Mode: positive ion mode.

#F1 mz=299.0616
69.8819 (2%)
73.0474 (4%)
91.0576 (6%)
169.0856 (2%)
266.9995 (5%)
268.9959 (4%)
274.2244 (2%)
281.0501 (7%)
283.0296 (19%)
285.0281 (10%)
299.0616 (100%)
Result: Likely metal adduct ion. Retention time: 8 s.

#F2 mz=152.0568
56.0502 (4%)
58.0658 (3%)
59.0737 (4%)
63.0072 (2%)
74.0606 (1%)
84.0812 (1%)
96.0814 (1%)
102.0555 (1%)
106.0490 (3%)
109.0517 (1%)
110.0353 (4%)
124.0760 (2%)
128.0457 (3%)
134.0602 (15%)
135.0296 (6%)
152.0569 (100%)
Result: Ion formula C5H6N5O+; adduct and structure open. Retention time: 19 s.

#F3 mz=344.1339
69.0341 (15%) [C4H5O+]
85.0289 (13%) [C4H5O2+]
87.0320 (9%)
97.0289 (25%) [C5H5O2+]
107.0495 (22%) [C7H7O+]
119.0494 (17%) [C8H7O+]
123.0443 (34%) [C7H7O2+]
127.0391 (24%) [C6H7O3+]
136.0758 (65%) [C8H10NO+]
143.0578 (10%)
144.0657 (19%) [C6H10NO3+]
147.0441 (23%) [C9H7O2+]
148.0757 (63%) [C9H10NO+]
160.0757 (11%) [C10H10NO+]
161.0684 (12%)
165.0547 (74%) [C9H9O3+]
182.0812 (55%) [C9H12NO3+]
194.0813 (27%) [C10H12NO3+]
262.1071 (15%) [C14H16NO4+ loss of CH6O4]
280.1179 (96%) [C14H18NO5+ loss of CH2O2 + H2O]
308.1127 (100%) [C15H18NO6+ loss of 2 H2O]
326.1234 (89%) [C15H20NO7+ loss of H2O]
Result: [M+H]+ of C15H21NO8; probably N-Fructosyl tyrosine, O=C(O)C(Cc1ccc(O)cc1)NCC1(O)OC(CO)C(O)C1O or a near isomer. Likely class: Carboxylic acids and derivatives. Retention time: 20 s.
Chance of each structure for C15H21NO8 [M+H]+: N-(1-deoxy-fructopyranos-1-yl)-tyrosine betaine, O=C(O)C(Cc1ccc(O)cc1)NCC1(O)OCC(O)C(O)C1O, p=0.18 | N-Fructosyl tyrosine, O=C(O)C(Cc1ccc(O)cc1)NCC1(O)OC(CO)C(O)C1O, p=0.17 | O=C(O)C(Cc1ccc(O)cc1)NCC(=O)C(O)C(O)C(O)CO, p=0.03 | other, p=0.62

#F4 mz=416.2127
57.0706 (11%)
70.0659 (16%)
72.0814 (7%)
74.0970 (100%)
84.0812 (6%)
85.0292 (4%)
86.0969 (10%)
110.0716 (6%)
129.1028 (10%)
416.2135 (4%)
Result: Fragments with one fitting formula: 129.1028 C6H13N2O+, 110.0716 C5H8N3+, 86.0969 C5H12N+, 84.0812 C5H10N+, 74.0970 C4H12N+, 72.0814 C4H10N+, 57.0706 C4H9+. Retention time: 21 s.

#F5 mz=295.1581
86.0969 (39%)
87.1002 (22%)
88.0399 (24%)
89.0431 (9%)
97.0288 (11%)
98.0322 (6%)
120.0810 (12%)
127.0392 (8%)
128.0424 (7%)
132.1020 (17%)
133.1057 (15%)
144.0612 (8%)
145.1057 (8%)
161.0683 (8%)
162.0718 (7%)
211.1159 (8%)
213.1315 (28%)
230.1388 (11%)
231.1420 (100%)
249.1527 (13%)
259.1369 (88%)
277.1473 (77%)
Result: Mass differences fit H2O to 277.1473, 2 H2O to 259.1369, CH2O2 + H2O to 231.1420, C6H10O5 to 133.1057. Fragments with one fitting formula: 120.0810 C8H10N+, 88.0399 C3H6NO2+, 86.0969 C5H12N+. Commonly read as 86.0969 (leucine or isoleucine immonium), though other structures fit. Retention time: 22 s.

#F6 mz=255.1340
70.0656 (8%) [C4H8N+]
79.9719 (5%)
84.0813 (41%) [C5H10N+]
86.0964 (6%) [C5H12N+]
119.0490 (7%) [C8H7O+]
120.0812 (8%) [C8H10N+]
121.0288 (5%) [C7H5O2+]
123.0444 (5%) [C7H7O2+]
129.1031 (6%) [C6H13N2O+]
130.0863 (6%) [C6H12NO2+]
134.0965 (13%) [C9H12N+]
148.1121 (100%) [C10H14N+]
158.0963 (15%) [C11H12N+ loss of CH7NO4]
158.9760 (7%)
163.0396 (10%) [C9H7O3+ loss of C3H12N2O]
175.1230 (84%) [C11H15N2+ loss of CH4O4]
176.1081 (7%) [C11H14NO+ loss of CH5NO3]
181.0495 (6%) [C9H9O4+ loss of C3H10N2]
199.9082 (5%)
237.1233 (8%) [C12H17N2O3+ loss of H2O]
Result: Tentatively pyrraline, NC(CCCCn1c(C=O)ccc1CO)C(=O)O (C12H18N2O4, [M+H]+). Likely class: Carboxylic acids and derivatives. Retention time: 29 s.
Chance of each structure for C12H18N2O4 [M+H]+: pyrraline, NC(CCCCn1c(C=O)ccc1CO)C(=O)O, p=0.67 | NC(CCCCc1cc(CO)[nH]c1C=O)C(=O)O, p=0.04 | other, p=0.29

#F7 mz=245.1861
69.0707 (5%) [C5H9+]
70.0658 (13%) [C4H8N+]
84.0814 (5%) [C5H10N+]
86.0607 (11%) [C4H8NO+]
86.0969 (100%) [C5H12N+]
218.8749 (7%)
Result: [M+H]+ of C12H24N2O3; a weak lead is H-Leu-Ile-OH, CCC(C)C(NC(=O)C(N)CC(C)C)C(=O)O or something close to it. Retention time: 30 s.

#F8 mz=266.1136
69.0340 (8%) [C4H5O+]
70.0657 (20%) [C4H8N+]
72.0814 (10%) [C4H10N+]
80.0497 (8%) [C5H6N+]
84.0446 (7%) [C4H6NO+]
84.0811 (10%) [C5H10N+]
86.0604 (13%) [C4H8NO+]
86.0969 (20%) [C5H12N+]
87.0444 (13%) [C4H7O2+]
97.0288 (10%) [C5H5O2+]
98.0602 (23%) [C5H8NO+]
104.0709 (12%) [C4H10NO2+]
116.0705 (11%) [C5H10NO2+]
182.0811 (12%) [C9H12NO3+ loss of C3H4N2O]
190.0969 (13%)
194.9763 (9%)
202.0975 (100%) [C11H12N3O+ loss of CH2O2 + H2O]
220.1084 (48%) [C11H14N3O2+ loss of CH2O2]
230.1021 (40%)
236.1036 (22%) [C11H14N3O3+ loss of CH2O]
248.1077 (88%)
266.1136 (49%) [precursor]
Result: Likely formula C12H15N3O4 ([M+H]+, ion C12H16N3O4+). A better scan would help confirm this. Retention time: 30 s.

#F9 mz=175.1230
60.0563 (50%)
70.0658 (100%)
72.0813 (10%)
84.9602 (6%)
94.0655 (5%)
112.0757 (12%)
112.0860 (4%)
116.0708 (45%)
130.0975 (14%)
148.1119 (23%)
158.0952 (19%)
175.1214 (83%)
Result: Mass differences fit HCN to 148.1119. Fragments with one fitting formula: 148.1119 C10H14N+, 94.0655 C6H8N+, 72.0813 C4H10N+, 70.0658 C4H8N+. Commonly read as 70.0658 (proline immonium), though other structures fit. Retention time: 31 s.

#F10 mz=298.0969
63.0071 (6%) [CH3O3+]
70.0656 (16%) [C4H8N+]
86.0968 (8%) [C5H12N+]
116.0709 (5%) [C5H10NO2+]
136.0618 (100%) [C5H6N5+ protonated adenine]
137.0651 (6%)
Result: [M+H]+ of C11H15N5O3S, probably 5'-methylthioadenosine, CSCC1OC(n2cnc3c(N)ncnc32)C(O)C1O. Likely class: 5'-deoxyribonucleosides. Retention time: 35 s.
Chance of each structure for C11H15N5O3S [M+H]+: 5'-methylthioadenosine, CSCC1OC(n2cnc3c(N)ncnc32)C(O)C1O, p=0.86 | other, p=0.14

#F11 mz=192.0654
54.9442 (3%)
85.0513 (3%)
100.0755 (4%)
104.0529 (7%)
105.0695 (5%) [C8H9+ loss of C2HNO3]
118.0653 (6%) [C8H8N+ loss of C2H2O3]
120.0807 (3%) [C8H10N+ loss of C2O3]
133.0295 (3%) [C8H5O2+ loss of C2H5NO]
144.0647 (4%)
146.0599 (14%) [C9H8NO+ loss of CH2O2]
146.0965 (15%)
147.0679 (17%) [C9H9NO+•]
148.0756 (25%) [C9H10NO+ loss of CO2]
150.0578 (4%)
192.0654 (100%) [precursor]
Result: Likely formula C10H9NO3 ([M+H]+, ion C10H10NO3+). Retention time: 37 s.
Chance of each structure for C10H9NO3 [M+H]+: 5-hydroxyindole-3-acetic acid, O=C(O)Cc1c[nH]c2ccc(O)cc12, p=0.27 | other, p=0.73

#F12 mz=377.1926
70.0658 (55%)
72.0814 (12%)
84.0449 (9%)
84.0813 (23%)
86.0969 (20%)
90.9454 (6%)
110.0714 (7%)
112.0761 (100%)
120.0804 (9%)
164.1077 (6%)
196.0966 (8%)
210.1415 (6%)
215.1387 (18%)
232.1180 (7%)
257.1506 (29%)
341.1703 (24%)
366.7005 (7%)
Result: Fragments with one fitting formula: 164.1077 C10H14NO+, 112.0761 C6H10NO+, 110.0714 C5H8N3+, 86.0969 C5H12N+, 84.0813 C5H10N+, 84.0449 C4H6NO+, 72.0814 C4H10N+, 70.0658 C4H8N+. Commonly read as 86.0969 (leucine or isoleucine immonium), 84.0813 (lysine or pipecolate immonium), 70.0658 (proline immonium), though other structures fit. Formula candidates: C16H29N2O8+ (score 0.17, explains 81%). Retention time: 48 s.

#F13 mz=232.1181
72.0814 (100%) [C4H10N+]
86.0967 (19%) [C5H12N+]
87.0442 (15%) [C4H7O2+]
114.0552 (29%) [C5H8NO2+]
115.0389 (28%) [C5H7O3+]
118.0862 (22%) [C5H12NO2+]
168.1018 (65%) [C9H14NO2+ loss of CH2O2 + H2O]
174.1277 (17%)
186.1124 (12%) [C9H16NO3+ loss of CH2O2]
198.1462 (5%)
214.1076 (13%) [C10H16NO4+ loss of H2O]
Result: [M+H]+ of C10H17NO5; a weak lead is CC(C)C(NC(=O)CCCC(=O)O)C(=O)O or something close to it. Retention time: 102 s.
Chance of each structure for C10H17NO5 [M+H]+: CC(C)C(NC(=O)CCCC(=O)O)C(=O)O, p=0.46 | other, p=0.54

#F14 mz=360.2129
70.0658 (82%) [C4H8N+]
72.0815 (12%) [C4H10N+]
84.0450 (5%) [C4H6NO+]
84.0811 (8%) [C5H10N+]
86.0970 (92%) [C5H12N+]
87.0558 (5%) [C3H7N2O+]
110.0723 (6%) [C5H8N3+]
116.0710 (12%) [C5H10NO2+]
120.0812 (26%) [C8H10N+]
129.1021 (7%) [C6H13N2O+]
132.1023 (10%) [C6H14NO2+]
141.1033 (12%) [C7H13N2O+]
156.1020 (12%) [C8H14NO2+]
173.2133 (5%)
183.1125 (9%) [C9H15N2O2+]
187.8818 (5%)
201.1234 (100%) [C9H17N2O3+]
213.1233 (20%) [C10H17N2O3+]
217.1337 (16%) [C13H17N2O+]
295.0854 (6%)
Result: [M+H]+ of C16H29N3O6; a weak lead is Leu-Asp-Ile, CCC(C)C(NC(=O)C(CC(=O)O)NC(=O)C(N)CC(C)C)C(=O)O or something close to it. Retention time: 118 s.
Chance of each structure for C16H29N3O6 [M+H]+: Ile-Asp-Ile, CCC(C)C(N)C(=O)NC(CC(=O)O)C(=O)NC(C(=O)O)C(C)CC, p=0.11 | Leu-Asp-Leu, CC(C)CC(N)C(=O)NC(CC(=O)O)C(=O)NC(CC(C)C)C(=O)O, p=0.08 | Leu-Asp-Ile, CCC(C)C(NC(=O)C(CC(=O)O)NC(=O)C(N)CC(C)C)C(=O)O, p=0.07 | Ile-Asp-Leu, CCC(C)C(N)C(=O)NC(CC(=O)O)C(=O)NC(CC(C)C)C(=O)O, p=0.06 | other, p=0.68

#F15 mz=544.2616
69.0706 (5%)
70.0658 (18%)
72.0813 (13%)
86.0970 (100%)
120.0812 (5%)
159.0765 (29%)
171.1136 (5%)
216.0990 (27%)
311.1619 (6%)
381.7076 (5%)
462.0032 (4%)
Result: Fragments with one fitting formula: 171.1136 C8H15N2O2+, 159.0765 C6H11N2O3+, 120.0812 C8H10N+, 86.0970 C5H12N+, 72.0813 C4H10N+, 70.0658 C4H8N+. Commonly read as 86.0970 (leucine or isoleucine immonium), 70.0658 (proline immonium), though other structures fit. Retention time: 139 s.

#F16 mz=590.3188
70.0657 (100%) [C4H8N+]
72.0814 (18%) [C4H10N+]
86.0968 (13%) [C5H12N+]
201.1235 (34%) [C9H17N2O3+]
229.1177 (11%) [C8H15N5O3+•]
263.1392 (48%) [C14H19N2O3+]
Result: [M+H]+ of C29H43N5O8; a weak lead is CC(C)CC(N)C(=O)NC(C(=O)NC(Cc1ccccc1)C(=O)N1CCCC1C(=O)NC(CC(=O)O)C(=O)O)C(C)C or something close to it. Retention time: 170 s.

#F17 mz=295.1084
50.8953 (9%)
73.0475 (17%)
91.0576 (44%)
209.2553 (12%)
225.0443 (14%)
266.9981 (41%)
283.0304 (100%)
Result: Best ion formula, uncertain: C17H15N2O3+. A better scan would help confirm this. Much of the strong signal is not assigned to this ion. Retention time: 192 s.

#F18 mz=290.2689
57.0706 (6%) [C4H9+]
70.0658 (11%) [C4H8N+]
82.9806 (3%)
88.0763 (26%) [C4H10NO+]
102.0916 (12%) [C5H12NO+]
219.2510 (17%)
228.2087 (6%)
228.2323 (76%) [C14H30NO+ loss of C2H6O2]
272.2593 (6%) [C16H34NO2+ loss of H2O]
290.2690 (100%) [precursor]
Result: [M+H]+ of C16H35NO3; a weak lead is 2-[decyl-[2-(2-hydroxyethoxy)ethyl]amino]ethanol, CCCCCCCCCCN(CCO)CCOCCO or something close to it. Retention time: 213 s.
Chance of each structure for C16H35NO3 [M+H]+: 2-[decyl-[2-(2-hydroxyethoxy)ethyl]amino]ethanol, CCCCCCCCCCN(CCO)CCOCCO, p=0.68 | other, p=0.32

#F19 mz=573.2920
70.0658 (100%) [C4H8N+]
72.0814 (31%) [C4H10N+]
263.1391 (48%) [C14H19N2O3+]
328.3859 (5%)
535.3817 (5%)
Result: Likely formula C29H40N4O8 ([M+H]+, ion C29H41N4O8+). This ion alone may not settle the call. Retention time: 235 s.

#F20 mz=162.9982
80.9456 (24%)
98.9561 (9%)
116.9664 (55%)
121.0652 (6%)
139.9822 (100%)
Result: Likely inorganic or metal-containing ion. Retention time: 274 s.

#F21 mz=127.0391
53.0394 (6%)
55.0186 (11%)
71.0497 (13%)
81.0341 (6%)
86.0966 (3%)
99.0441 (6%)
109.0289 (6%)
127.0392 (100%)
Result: Mass differences fit H2O to 109.0289, CO to 99.0441, CH2O2 to 81.0341, C2H2O3 to 53.0394. Fragments with one fitting formula: 109.0289 C6H5O2+, 99.0441 C5H7O2+, 81.0341 C5H5O+, 71.0497 C4H7O+. Retention time: 275 s.

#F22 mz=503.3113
55.0548 (8%) [C4H7+]
58.9741 (5%)
72.0814 (92%) [C4H10N+]
79.9480 (5%)
89.1078 (100%) [C4H13N2+]
128.0900 (5%)
217.8036 (50%)
303.3441 (6%)
Result: Best ion formula, uncertain: C28H43N2O6+. A better scan would help confirm this. Retention time: 309 s.

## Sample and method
Listed for the study as a whole: Botrytis cinerea, Bacillus subtilis
Acquired on: Q Exactive HF
Sample: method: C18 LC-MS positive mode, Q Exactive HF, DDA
Title: Botrytis-Bacillus - Interaction
